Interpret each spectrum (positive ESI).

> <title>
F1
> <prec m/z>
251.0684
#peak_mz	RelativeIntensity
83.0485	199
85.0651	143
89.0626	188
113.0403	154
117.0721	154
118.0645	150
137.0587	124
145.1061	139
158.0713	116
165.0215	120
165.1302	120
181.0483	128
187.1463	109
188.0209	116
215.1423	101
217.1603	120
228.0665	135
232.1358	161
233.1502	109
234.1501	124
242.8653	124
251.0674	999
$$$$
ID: Low-mass fragments fit 118.0645 C8H8N+, 85.0651 C5H9O+. No confident formula. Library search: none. Observed at 253 s.

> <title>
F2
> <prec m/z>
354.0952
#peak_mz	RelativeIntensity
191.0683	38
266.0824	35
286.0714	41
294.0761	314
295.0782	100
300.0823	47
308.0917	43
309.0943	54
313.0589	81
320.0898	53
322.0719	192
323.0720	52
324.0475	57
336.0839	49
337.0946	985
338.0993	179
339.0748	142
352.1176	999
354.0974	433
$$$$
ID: Best ion formula, uncertain: C19H16NO6+. Confidence 0.63. Observed at 258 s.
Assigned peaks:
  354.0974 precursor
  339.0748 C18H13NO6+•
  337.0946 C19H15NO5+•
  322.0719 C18H12NO5+ (CH4O lost)
  308.0917 C18H14NO4+ (CH2O2 lost)
  294.0761 C17H12NO4+ (C2H4O2 lost)
  286.0714 C15H12NO5+ (C4H4O lost)

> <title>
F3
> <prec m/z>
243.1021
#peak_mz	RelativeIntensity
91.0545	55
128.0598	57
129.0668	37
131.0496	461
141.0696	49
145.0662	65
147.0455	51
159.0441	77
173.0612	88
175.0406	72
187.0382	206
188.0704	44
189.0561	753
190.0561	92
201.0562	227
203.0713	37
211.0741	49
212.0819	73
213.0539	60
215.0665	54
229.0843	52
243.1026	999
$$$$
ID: Ion formula C15H15O3+; adduct and structure open. A better scan would help confirm this. Observed at 245 s.

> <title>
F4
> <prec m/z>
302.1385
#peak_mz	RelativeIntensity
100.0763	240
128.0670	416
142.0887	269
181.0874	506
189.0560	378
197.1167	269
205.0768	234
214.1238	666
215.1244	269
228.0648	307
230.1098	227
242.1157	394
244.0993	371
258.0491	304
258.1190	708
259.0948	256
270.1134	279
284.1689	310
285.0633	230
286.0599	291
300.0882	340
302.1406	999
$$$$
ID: Ion C17H20NO4+, likely [M+H]+ of C17H19NO4; structure open. Some main peaks are unassigned, so the spectrum may be mixed. Observed at 247 s.

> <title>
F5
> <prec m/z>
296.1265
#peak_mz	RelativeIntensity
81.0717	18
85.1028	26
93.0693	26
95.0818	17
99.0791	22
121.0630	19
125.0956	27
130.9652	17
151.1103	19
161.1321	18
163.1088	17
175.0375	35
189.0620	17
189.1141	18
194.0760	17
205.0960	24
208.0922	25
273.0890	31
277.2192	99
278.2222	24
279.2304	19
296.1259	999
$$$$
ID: Best ion formula, uncertain: C16H19NNaO3+. Another ion of the same compound would help confirm this. Observed at 266 s.

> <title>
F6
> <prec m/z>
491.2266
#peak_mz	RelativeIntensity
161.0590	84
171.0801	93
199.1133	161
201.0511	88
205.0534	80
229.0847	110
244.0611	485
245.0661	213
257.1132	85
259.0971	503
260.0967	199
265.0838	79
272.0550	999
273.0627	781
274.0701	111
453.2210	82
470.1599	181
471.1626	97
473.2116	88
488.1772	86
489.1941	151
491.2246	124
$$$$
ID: Best ion formula, uncertain: C26H35O9+. A better scan would help confirm this. Observed at 261 s.

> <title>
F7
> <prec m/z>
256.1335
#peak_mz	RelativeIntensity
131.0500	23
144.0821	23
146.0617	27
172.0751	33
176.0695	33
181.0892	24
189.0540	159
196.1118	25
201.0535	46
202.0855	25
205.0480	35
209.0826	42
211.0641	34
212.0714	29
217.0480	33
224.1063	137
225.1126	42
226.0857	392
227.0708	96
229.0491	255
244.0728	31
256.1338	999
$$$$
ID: Ion formula C16H18NO2+; adduct and structure open. Observed at 254 s.

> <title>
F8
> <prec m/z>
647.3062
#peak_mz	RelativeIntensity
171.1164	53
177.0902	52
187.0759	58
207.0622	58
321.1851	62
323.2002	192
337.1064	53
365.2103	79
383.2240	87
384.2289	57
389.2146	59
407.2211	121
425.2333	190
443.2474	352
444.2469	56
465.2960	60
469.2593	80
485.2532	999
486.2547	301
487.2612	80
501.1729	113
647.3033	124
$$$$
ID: Precursor loses C6H10O5 to 485.2532, C12H20O10 to 323.2002. Low-mass fragments fit 171.1164 C13H15+. No confident formula. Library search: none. Observed at 241 s.

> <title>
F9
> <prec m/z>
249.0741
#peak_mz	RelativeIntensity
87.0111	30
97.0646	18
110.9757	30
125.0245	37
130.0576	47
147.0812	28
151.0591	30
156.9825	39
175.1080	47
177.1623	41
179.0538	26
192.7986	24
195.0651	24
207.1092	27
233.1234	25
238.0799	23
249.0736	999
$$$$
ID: Best ion formula, uncertain: C11H14NaO5+. A better scan would help confirm this. Observed at 244 s.

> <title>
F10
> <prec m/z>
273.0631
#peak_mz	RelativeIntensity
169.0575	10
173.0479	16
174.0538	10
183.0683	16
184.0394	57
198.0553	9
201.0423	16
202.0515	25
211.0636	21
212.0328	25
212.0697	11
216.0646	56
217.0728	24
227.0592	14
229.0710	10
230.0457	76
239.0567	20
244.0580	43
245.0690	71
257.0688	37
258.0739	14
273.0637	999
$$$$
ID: Precursor loses CO to 245.0690. Ranked ion formulas (unconfirmed): C11H14ClN2O4+ 0.22. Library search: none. Observed at 250 s.

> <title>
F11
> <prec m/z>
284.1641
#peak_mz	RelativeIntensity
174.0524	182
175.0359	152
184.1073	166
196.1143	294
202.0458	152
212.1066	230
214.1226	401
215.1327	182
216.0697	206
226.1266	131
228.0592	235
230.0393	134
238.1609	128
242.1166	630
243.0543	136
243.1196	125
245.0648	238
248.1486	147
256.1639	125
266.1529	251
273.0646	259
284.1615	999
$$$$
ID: Precursor loses H2O to 266.1529, C3H6 to 242.1166. No confident formula. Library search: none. Observed at 268 s.

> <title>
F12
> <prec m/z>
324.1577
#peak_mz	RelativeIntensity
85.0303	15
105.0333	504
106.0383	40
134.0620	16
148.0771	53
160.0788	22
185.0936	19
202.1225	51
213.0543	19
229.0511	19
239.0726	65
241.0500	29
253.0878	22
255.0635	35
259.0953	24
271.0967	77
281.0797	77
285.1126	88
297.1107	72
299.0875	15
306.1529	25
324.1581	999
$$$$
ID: Best ion formula, uncertain: C20H22NO3+. A better scan would help confirm this. Confidence 0.80. Observed at 267 s.
Assigned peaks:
  324.1581 precursor
  202.1225 C13H16NO+
  105.0333 C7H5O+

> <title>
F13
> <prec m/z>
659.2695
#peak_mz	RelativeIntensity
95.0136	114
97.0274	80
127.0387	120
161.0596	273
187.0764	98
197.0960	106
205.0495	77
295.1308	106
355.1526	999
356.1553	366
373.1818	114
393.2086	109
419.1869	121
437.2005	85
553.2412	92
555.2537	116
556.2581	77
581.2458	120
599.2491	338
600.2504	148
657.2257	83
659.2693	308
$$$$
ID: Best ion formula, uncertain: C34H43O13+. Confidence 0.58. Observed at 262 s.
Assigned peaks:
  659.2693 precursor
  599.2491 C32H39O11+ (C2H4O2 lost)
  553.2412 C31H37O9+
  437.2005 C19H33O11+
  419.1869 C26H27O5+
  373.1818 C25H25O3+
  355.1526 C21H23O5+
  295.1308 C19H19O3+
  205.0495 C11H9O4+
  197.0960 C14H13O+
  187.0764 C12H11O2+
  161.0596 C10H9O2+
  127.0387 C6H7O3+
  97.0274 C5H5O2+
  95.0136 C5H3O2+
Chance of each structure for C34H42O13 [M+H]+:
  CC(=O)OC1CC(OC(C)=O)C23COC(O)C1(C)C2CC(OC(C)=O)C1(C)C3C(=O)C(OC(C)=O)C2(C)C(c3ccoc3)CC3OC321: 13%
  not listed: 87%

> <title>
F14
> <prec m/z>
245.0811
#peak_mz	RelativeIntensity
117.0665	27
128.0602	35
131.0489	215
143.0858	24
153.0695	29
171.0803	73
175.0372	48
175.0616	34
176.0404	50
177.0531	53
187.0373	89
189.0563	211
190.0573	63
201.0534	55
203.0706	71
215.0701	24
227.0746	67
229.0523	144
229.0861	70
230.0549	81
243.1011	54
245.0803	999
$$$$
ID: Ion formula C14H13O4+; adduct and structure open. A better scan would help confirm this. Observed at 244 s.

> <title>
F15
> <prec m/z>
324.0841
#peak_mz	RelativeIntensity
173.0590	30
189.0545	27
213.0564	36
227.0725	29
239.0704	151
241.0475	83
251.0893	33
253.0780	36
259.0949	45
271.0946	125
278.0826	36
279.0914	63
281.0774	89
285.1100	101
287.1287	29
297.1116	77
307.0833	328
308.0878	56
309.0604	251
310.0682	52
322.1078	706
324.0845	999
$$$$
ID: Ion C16H15NNaO5+, likely [M+Na]+ of C16H15NO5; structure open. Observed at 261 s.

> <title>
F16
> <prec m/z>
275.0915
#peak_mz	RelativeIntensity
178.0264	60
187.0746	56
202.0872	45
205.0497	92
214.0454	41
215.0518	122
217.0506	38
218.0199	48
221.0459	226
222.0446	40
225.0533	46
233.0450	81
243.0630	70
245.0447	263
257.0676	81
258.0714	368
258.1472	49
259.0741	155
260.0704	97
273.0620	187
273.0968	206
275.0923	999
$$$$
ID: Ion formula C15H15O5+; adduct and structure open. A better scan would help confirm this. Observed at 258 s.

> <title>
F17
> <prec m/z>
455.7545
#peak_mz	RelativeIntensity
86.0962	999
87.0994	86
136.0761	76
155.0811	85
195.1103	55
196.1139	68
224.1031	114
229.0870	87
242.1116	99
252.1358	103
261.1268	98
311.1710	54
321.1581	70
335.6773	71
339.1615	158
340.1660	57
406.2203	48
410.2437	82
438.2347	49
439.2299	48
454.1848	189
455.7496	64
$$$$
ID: Low-mass fragments fit 136.0761 C8H10NO+, 86.0962 C5H12N+. No confident formula. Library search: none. Observed at 248 s.

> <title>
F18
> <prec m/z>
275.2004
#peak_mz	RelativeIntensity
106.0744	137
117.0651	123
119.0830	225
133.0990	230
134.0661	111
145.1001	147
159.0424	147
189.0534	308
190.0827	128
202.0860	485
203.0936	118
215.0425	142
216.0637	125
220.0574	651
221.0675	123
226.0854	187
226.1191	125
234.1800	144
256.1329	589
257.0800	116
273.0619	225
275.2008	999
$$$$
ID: Best ion formula, uncertain: C18H27O2+. A better scan would help confirm this. Some main peaks are unassigned, so the spectrum may be mixed. Observed at 247 s.

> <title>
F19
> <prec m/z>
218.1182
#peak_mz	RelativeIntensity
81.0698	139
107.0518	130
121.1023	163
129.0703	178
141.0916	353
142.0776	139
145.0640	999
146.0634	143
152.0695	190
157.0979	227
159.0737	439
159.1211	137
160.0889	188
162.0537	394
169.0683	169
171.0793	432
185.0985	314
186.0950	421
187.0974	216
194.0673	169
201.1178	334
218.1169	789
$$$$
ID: Best ion formula, uncertain: C13H16NO2+. Observed at 264 s.

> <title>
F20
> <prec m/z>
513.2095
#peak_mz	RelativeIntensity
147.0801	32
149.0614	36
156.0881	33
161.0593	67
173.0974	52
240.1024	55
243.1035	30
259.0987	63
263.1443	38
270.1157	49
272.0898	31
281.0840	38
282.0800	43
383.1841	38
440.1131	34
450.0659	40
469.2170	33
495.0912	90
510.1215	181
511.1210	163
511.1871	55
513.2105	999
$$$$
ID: Best ion formula, uncertain: C26H34NaO9+. A better scan would help confirm this. Observed at 259 s.

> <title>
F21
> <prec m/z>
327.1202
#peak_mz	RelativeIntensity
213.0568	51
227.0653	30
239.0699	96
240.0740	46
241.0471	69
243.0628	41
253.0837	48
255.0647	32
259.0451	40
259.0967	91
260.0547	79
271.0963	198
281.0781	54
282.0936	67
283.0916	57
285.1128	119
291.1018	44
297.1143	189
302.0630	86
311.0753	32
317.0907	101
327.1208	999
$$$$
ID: Reads as metal adduct ion. Confidence 0.62. Observed at 257 s.

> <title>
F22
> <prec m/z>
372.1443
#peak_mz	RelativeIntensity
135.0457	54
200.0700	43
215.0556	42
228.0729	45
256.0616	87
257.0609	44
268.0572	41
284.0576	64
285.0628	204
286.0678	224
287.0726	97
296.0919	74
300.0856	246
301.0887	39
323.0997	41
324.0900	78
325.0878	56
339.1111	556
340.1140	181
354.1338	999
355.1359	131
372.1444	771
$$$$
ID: Best ion formula, uncertain: C20H22NO6+. Confidence 0.51. Observed at 255 s.
Assigned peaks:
  372.1444 precursor
  354.1338 C20H20NO5+ (H2O lost)
  339.1111 C19H17NO5+•
  300.0856 C16H14NO5+ (C4H8O lost)
  296.0919 C17H14NO4+ (C3H8O2 lost)
  285.0628 C15H11NO5+•
  256.0616 C14H10NO4+
  215.0556 C9H11O6+
  200.0700 C12H10NO2+

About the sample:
Sample origin: Citrus sinensis
Instrument: maXis 4G
Study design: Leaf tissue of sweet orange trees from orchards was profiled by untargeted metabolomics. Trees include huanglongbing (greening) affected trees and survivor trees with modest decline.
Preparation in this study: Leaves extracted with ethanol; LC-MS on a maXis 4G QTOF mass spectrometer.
Material: leaf
Method: maXis 4G LC-MS
Extract: ethanol
Project: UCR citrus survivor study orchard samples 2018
